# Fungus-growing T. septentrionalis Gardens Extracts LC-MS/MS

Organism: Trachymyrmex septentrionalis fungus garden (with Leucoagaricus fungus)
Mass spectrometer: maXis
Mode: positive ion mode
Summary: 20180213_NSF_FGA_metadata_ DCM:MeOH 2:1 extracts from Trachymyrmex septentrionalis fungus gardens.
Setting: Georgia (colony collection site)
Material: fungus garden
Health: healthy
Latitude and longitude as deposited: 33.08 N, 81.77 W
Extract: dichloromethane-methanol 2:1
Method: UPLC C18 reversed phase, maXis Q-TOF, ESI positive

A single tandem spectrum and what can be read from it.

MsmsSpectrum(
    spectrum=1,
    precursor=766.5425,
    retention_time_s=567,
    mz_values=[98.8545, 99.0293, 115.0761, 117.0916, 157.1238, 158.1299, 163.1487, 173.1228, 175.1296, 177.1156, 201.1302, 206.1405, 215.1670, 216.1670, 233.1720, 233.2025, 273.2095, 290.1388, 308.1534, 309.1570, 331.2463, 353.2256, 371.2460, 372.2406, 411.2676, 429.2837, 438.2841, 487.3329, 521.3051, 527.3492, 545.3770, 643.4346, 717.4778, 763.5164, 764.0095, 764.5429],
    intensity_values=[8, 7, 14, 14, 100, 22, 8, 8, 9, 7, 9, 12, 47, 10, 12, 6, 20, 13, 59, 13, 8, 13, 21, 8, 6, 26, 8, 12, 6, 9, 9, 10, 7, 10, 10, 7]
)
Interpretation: Low-mass fragments fit 163.1487 C12H19+, 115.0761 C6H11O2+. No confident formula. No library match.
